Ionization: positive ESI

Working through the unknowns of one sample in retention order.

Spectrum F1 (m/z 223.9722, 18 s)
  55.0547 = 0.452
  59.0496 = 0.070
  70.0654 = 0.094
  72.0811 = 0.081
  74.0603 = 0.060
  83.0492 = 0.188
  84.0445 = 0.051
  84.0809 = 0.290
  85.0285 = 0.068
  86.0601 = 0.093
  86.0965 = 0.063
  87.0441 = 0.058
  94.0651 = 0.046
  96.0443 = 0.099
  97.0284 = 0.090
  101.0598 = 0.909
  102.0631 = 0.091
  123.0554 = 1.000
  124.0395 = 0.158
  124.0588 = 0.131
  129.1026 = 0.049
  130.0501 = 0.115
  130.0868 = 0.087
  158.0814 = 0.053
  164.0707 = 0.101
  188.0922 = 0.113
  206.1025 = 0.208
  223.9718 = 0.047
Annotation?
Unassigned.

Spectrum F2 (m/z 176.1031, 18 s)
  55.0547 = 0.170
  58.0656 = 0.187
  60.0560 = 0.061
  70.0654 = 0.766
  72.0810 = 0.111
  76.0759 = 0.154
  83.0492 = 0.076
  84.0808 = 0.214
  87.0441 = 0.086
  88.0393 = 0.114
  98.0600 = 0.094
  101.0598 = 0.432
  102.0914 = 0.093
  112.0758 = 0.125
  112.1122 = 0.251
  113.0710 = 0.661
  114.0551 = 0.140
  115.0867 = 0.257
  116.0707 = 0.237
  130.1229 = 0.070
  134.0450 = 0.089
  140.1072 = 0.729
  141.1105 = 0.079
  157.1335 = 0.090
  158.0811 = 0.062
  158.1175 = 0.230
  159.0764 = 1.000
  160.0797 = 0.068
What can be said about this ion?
Precursor loses NH3 to 159.0764. Peaks explained: 159.0764 C6H11N2O3+, 70.0654 C4H8N+. [M+H]+ of C6H13N3O3, probably Citrulline, NC(=O)NCCCC(N)C(=O)O. Class: Carboxylic acids and derivatives.
Chance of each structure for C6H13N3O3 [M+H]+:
- Citrulline, NC(=O)NCCCC(N)C(=O)O, p=88%
- none of these, p=12%

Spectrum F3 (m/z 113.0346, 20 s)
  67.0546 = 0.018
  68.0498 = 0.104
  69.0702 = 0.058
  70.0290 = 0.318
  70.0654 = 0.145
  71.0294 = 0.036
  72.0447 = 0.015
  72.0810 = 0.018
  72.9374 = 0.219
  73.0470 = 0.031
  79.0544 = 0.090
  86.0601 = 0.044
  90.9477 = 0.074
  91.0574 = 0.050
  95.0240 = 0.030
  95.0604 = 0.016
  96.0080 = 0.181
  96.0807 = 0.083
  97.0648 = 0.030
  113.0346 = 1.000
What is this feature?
Precursor loses NH3 to 96.0080, HNCO to 70.0290. Peaks explained: 96.0080 C4H2NO2+, 95.0240 C4H3N2O+, 70.0290 C3H4NO+. [M+H]+ of C4H4N2O2, probably Uracil, O=c1cc[nH]c(=O)[nH]1.

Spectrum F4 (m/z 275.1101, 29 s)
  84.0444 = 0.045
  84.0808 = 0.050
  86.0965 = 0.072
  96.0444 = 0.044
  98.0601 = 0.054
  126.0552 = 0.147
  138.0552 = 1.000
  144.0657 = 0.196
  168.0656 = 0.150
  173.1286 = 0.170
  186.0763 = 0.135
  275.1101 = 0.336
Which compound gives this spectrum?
By mass alone: 168.0656 C8H10NO3+, 144.0657 C6H10NO3+, 138.0552 C7H8NO2+, 126.0552 C6H8NO2+, 86.0965 C5H12N+.

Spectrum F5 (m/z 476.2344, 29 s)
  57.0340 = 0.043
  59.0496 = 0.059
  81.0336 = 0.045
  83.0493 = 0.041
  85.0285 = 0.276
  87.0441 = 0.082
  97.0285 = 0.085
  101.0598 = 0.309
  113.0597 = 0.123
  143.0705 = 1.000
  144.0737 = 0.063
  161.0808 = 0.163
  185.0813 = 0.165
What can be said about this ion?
Main product ions: 185.0813 C9H13O4+, 143.0705 C7H11O3+, 101.0598 C5H9O2+, 85.0285 C4H5O2+. Likely formula C18H34O13 ([M+NH4]+, ion C18H38NO13+).

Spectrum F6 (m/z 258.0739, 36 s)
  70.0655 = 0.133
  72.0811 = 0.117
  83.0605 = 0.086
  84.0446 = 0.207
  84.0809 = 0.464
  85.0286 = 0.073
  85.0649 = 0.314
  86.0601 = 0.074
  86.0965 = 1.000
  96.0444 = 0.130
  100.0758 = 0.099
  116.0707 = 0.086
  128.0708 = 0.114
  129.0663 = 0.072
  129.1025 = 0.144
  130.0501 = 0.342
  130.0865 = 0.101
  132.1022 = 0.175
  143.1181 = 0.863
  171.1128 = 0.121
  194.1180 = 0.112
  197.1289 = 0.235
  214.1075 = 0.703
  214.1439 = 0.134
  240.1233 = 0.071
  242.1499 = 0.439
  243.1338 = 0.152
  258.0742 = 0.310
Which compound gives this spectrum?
The ion is C12H13NNaO4+. This ion alone may not settle the call.

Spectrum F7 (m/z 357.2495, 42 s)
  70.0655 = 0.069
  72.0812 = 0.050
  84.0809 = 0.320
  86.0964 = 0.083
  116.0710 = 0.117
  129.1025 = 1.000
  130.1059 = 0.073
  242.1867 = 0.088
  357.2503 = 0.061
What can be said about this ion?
Fragments: 242.1867 C12H24N3O2+, 129.1025 C6H13N2O+, 116.0710 C5H10NO2+, 86.0964 C5H12N+, 84.0809 C5H10N+, 70.0655 C4H8N+. [M+H]+ of C17H32N4O4; a weak lead is Lys-Leu-Pro, CC(C)CC(NC(=O)C(N)CCCCN)C(=O)N1CCCC1C(=O)O or something close to it. Class: Carboxylic acids and derivatives.
Chance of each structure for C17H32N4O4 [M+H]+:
- Lys-Leu-Pro, CC(C)CC(NC(=O)C(N)CCCCN)C(=O)N1CCCC1C(=O)O, p=22%
- Lys-Ile-Pro, CCC(C)C(NC(=O)C(N)CCCCN)C(=O)N1CCCC1C(=O)O, p=15%
- none of these, p=63%

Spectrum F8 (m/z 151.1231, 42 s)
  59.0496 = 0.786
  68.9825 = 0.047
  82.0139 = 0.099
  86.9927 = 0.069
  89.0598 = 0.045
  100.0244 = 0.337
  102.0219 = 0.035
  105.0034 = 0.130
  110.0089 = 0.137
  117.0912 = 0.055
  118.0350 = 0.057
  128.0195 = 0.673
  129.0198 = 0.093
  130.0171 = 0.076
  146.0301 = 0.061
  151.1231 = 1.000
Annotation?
Best ion formula, uncertain: C9H15N2+. May be an in-source fragment. Much of the strong signal is not assigned to this ion.

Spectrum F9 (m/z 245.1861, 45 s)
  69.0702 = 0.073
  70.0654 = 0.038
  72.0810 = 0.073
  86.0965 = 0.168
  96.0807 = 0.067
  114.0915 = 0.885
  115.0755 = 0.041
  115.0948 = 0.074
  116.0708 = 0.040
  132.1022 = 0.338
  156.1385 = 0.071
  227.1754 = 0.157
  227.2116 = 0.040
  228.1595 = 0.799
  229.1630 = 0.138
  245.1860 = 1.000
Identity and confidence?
Precursor loses NH3 to 228.1595, H2O to 227.1754. Fragment formulas: 228.1595 C12H22NO3+, 132.1022 C6H14NO2+, 114.0915 C6H12NO+, 86.0965 C5H12N+. [M+H]+ of C12H24N2O3, probably N-(6-aminohexanoyl)-6-aminohexanoic acid, NCCCCCC(=O)NCCCCCC(=O)O. Class: Fatty Acyls.
Chance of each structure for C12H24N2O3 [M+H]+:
- N-(6-aminohexanoyl)-6-aminohexanoic acid, NCCCCCC(=O)NCCCCCC(=O)O, p=71%
- none of these, p=29%

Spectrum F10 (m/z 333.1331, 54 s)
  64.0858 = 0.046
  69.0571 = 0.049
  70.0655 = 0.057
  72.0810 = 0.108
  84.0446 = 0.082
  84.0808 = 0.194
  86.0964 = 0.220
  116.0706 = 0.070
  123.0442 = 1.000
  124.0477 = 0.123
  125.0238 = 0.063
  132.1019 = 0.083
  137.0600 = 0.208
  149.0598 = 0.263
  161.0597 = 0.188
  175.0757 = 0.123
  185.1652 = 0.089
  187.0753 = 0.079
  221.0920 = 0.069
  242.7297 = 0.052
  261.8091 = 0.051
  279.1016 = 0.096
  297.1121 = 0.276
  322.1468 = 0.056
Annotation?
Precursor loses 2 H2O to 297.1121. By mass alone: 137.0600 C8H9O2+, 123.0442 C7H7O2+, 86.0964 C5H12N+, 84.0808 C5H10N+, 72.0810 C4H10N+. Often a marker: 86.0964 (leucine or isoleucine immonium), 84.0808 (lysine or pipecolate immonium); isomers are possible.

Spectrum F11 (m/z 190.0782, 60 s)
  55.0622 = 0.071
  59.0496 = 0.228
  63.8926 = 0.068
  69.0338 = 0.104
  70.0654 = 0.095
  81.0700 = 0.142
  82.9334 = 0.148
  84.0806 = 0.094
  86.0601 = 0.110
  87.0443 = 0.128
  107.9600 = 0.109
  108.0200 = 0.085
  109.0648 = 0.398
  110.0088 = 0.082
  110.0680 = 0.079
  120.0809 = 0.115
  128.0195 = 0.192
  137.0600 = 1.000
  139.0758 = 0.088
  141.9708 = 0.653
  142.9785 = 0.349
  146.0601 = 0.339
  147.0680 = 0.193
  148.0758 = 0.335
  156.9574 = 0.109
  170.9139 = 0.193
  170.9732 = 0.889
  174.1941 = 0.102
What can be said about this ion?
No confident match or formula.

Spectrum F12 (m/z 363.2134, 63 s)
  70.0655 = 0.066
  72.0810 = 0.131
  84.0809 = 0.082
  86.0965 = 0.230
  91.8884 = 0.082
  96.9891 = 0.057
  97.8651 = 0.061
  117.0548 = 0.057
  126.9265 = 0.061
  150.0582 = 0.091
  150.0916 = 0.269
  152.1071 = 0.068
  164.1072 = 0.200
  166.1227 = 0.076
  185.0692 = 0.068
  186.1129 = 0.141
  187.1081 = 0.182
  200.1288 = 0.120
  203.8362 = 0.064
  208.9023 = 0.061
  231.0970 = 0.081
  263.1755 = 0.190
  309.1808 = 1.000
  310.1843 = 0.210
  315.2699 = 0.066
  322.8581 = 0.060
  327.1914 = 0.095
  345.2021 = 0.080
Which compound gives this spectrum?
Main product ions: 309.1808 C16H25N2O4+, 150.0916 C9H12NO+. Likely formula C16H30N2O7 ([M+H]+, ion C16H31N2O7+).

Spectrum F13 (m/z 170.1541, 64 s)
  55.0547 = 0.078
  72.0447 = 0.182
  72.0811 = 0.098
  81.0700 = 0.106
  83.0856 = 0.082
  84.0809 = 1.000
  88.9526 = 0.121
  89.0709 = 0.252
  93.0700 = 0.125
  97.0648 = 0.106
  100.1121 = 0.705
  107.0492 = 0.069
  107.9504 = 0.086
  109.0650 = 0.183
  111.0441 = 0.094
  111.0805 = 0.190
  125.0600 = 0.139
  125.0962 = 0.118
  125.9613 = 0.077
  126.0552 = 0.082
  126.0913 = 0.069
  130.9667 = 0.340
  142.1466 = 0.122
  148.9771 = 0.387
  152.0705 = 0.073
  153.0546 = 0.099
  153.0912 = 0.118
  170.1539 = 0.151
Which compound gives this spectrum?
Precursor loses C2H7N to 125.0962, C3H9N to 111.0805. Fragment formulas: 100.1121 C6H14N+, 84.0809 C5H10N+. Likely formula C10H19NO ([M+H]+, ion C10H20NO+).

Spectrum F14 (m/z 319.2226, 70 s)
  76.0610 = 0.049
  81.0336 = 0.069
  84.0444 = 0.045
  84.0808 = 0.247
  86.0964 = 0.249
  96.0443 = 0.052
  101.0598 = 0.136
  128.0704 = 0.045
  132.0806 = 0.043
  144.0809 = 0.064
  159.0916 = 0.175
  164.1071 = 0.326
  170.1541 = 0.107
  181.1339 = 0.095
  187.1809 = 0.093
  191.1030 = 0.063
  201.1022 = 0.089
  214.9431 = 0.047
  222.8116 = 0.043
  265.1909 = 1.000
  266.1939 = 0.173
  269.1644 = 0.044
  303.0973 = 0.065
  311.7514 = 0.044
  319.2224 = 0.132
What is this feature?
Precursor loses 3 H2O to 265.1909. By mass alone: 170.1541 C10H20NO+, 101.0598 C5H9O2+, 86.0964 C5H12N+, 84.0808 C5H10N+, 81.0336 C5H5O+. Often a marker: 86.0964 (leucine or isoleucine immonium), 84.0808 (lysine or pipecolate immonium); isomers are possible. Candidate ion formulas, none certain: C15H31N2O5+ (76% of fragment height).

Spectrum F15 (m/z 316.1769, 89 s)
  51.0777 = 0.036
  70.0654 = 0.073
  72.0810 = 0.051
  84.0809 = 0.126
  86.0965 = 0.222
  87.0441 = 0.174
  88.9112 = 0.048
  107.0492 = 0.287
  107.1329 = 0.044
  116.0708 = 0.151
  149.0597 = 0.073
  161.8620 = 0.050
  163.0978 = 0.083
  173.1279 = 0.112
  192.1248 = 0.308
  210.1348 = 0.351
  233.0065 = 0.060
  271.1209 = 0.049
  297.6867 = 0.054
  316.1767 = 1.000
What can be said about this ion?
Candidate ion formulas, none certain: C16H22N5O2+ (75% of fragment height). The first would be C16H21N5O2 as [M+H]+. Assuming C16H22N5O2+: fragment formulas: 210.1348 C9H16N5O+, 192.1248 C9H14N5+, 116.0708 C5H10NO2+, 107.0492 C7H7O+, 87.0441 C4H7O2+, 86.0965 C5H12N+.
